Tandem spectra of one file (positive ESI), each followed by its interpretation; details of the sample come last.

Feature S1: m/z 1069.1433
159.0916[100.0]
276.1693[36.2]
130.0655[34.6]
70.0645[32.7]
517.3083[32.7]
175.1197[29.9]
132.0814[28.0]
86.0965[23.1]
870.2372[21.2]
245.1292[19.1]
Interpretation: Small ions: 159.0916 C10H11N2+, 132.0814 C9H10N+, 130.0655 C9H8N+, 86.0965 C5H12N+. Formula: undetermined. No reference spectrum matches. tR 714 s.

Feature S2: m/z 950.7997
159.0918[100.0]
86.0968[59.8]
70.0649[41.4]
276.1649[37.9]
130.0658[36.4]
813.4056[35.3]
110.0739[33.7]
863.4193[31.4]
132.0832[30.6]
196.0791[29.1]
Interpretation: Small ions: 159.0918 C10H11N2+, 130.0658 C9H8N+, 86.0968 C5H12N+, 70.0649 C4H8N+. Formula: undetermined. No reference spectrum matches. tR 715 s.

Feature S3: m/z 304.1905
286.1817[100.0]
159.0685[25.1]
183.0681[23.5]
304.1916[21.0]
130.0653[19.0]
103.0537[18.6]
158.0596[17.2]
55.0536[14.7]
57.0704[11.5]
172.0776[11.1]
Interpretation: The ion is C18H26NO3+. tR 718 s.

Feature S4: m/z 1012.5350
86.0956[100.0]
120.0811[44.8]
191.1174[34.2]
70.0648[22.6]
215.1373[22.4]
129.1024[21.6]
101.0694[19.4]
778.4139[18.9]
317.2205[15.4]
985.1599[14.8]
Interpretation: Small ions: 129.1024 C6H13N2O+, 120.0811 C8H10N+, 70.0648 C4H8N+. Formula: undetermined. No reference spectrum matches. tR 723 s.

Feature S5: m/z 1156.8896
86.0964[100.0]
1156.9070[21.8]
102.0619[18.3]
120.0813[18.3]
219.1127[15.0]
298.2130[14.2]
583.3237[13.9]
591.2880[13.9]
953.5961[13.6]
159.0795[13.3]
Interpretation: Small ions: 120.0813 C8H10N+, 86.0964 C5H12N+. Formula: undetermined. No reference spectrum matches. tR 726 s.

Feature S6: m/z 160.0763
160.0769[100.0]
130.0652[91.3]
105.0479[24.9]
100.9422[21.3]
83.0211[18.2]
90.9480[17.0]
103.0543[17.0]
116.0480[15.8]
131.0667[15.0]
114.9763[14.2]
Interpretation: Mass differences fit CH2O to 130.0652. Small ions: 130.0652 C9H8N+, 103.0543 C8H7+. Formula: undetermined. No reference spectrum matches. tR 736 s.

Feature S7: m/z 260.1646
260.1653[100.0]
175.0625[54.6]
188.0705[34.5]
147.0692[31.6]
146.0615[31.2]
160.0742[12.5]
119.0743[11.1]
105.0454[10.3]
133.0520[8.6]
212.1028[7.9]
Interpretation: Likely 2-heptyl-3-hydroxy-4(1H)-Quinolone, CCCCCCCc1nc2ccccc2c(O)c1O or a close isomer (C16H21NO2, [M+H]+). tR 744 s.

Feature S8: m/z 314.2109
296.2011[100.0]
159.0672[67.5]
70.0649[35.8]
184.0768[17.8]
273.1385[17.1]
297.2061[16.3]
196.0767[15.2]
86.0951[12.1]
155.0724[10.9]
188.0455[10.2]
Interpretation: Ion C20H28NO2+, likely [M+H]+ of C20H27NO2; structure open. tR 745 s.
Chance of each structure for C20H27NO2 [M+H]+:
  Oxilorphan, Oc1ccc2c(c1)C13CCCCC1(O)C(C2)N(CC1CC1)CC3: 0.30
  Kobusine, C=C1C2CC3C4N5CC6(C)CCCC47C6C5CC3(C1O)C7C2O: 0.04
  not listed: 0.66
Peak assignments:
  m/z 70.0649 C4H8N+
  m/z 155.0724 C11H9N+•
  m/z 159.0672 C10H9NO+•
  m/z 184.0768 C12H10NO+ (C8H18O lost)
  m/z 296.2011 C20H26NO+ (H2O lost)

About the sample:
Source: Pseudomonas aeruginosa
Acquired on: timsTOF Pro
This injection: extract: methanol; material: bacterial cell pellet; time: grown to OD600 about 2; medium: LB medium; method: reversed-phase C18 LC-MS, ESI positive, timsTOF Pro; strain: isolate MHH17704
Data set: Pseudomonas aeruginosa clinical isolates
Keywords: Pseudomonas aeruginosa
